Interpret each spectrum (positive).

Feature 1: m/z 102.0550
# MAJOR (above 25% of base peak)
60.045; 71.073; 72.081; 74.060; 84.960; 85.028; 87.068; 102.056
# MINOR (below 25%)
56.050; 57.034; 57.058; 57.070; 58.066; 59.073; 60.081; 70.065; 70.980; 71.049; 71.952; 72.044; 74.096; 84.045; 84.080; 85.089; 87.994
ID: Ion formula C4H8NO2+; adduct and structure open. May be an in-source fragment. Confidence 0.98. The spectrum may be mixed. Observed at 9.7 min. Energy setting: 32.
Peak assignments: 56.050: C3H6N+ (CH2O2 lost); 57.034: C3H5O+ (CH3NO lost); 58.066: C3H8N+ (CO2 lost); 60.045: C2H6NO+ (C2H2O lost); 74.060: C3H8NO+ (CO lost); 84.045: C4H6NO+ (H2O lost); 85.028: C4H5O2+ (NH3 lost); 102.056: C4H8NO2+ (precursor)

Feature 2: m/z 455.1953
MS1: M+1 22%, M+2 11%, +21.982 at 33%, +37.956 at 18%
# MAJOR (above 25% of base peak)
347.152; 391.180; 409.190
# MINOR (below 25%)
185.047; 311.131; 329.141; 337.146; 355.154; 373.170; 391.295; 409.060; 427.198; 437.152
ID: Mass differences fit CH2O2 to 409.190, CH2O2 + H2O to 391.180. Candidate ion formulas, none certain: C28H27N2O4+ (76% of fragment height). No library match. Observed at 9.8 min. Energy setting: 32.

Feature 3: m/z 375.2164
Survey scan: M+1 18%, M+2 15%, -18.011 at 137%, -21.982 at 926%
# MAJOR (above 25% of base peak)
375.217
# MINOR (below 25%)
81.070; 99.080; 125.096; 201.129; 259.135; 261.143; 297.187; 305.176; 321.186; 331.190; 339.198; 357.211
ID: Tentative composition C22H31O5+. Observed at 9.7 min. Energy setting: 32.

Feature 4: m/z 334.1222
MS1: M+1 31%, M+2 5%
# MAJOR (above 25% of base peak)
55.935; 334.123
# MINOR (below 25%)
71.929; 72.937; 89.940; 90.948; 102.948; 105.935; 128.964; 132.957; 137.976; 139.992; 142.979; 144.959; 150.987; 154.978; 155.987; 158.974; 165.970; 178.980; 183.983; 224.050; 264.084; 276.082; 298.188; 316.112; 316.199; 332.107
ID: Reads as iron adduct ion (FeC17H26O3+). Confidence 0.89. Observed at 9.8 min. Energy setting: 32.

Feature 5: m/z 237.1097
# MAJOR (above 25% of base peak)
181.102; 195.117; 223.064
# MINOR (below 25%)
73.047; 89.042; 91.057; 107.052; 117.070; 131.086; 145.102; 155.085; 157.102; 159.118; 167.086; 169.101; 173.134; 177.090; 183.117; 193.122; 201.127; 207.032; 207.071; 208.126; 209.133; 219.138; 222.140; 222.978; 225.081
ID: Likely siloxane background ion. A better scan would help confirm this. Confidence 0.93. The spectrum may be mixed. Observed at 9.7 min. Energy setting: 32.

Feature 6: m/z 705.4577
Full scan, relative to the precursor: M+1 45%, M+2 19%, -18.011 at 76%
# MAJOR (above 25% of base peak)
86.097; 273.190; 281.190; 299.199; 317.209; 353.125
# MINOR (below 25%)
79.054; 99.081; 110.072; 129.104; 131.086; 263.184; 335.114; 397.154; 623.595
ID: Low-mass fragments fit 131.086 C10H11+, 86.097 C5H12N+, 79.054 C6H7+. Possible markers: 86.097 (leucine or isoleucine immonium). No formula scored well. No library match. Observed at 9.8 min. Energy setting: 32.

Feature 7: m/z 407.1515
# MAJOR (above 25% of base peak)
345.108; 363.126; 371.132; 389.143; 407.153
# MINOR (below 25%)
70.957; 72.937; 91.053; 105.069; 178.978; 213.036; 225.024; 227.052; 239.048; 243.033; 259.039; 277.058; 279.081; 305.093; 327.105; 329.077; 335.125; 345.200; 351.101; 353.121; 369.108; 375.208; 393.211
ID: Mass differences fit 2 H2O to 371.132. No formula scored well. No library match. The spectrum may be mixed. Observed at 9.8 min. Energy setting: 32.

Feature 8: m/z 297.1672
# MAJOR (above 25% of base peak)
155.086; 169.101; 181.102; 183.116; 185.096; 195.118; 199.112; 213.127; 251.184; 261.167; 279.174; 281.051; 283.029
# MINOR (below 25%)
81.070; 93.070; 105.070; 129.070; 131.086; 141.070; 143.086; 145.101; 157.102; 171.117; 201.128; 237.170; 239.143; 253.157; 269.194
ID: Tentative composition C14H26NaO5+. The call may need more than this one scan. The spectrum may be mixed. Observed at 9.7 min. Energy setting: 32.

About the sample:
Source: Homo sapiens
MS platform: Thermo Q Exactive HF-X Orbitrap
Clinical group: normal semen quality
Birth outcome: Live birth
Material: seminal plasma
This injection: seminal quality: NSQ; chromatography: Reversed phase; Acquity UPLC HSS T3 C18 (100 x 2.1mm, 1.8um)
Title: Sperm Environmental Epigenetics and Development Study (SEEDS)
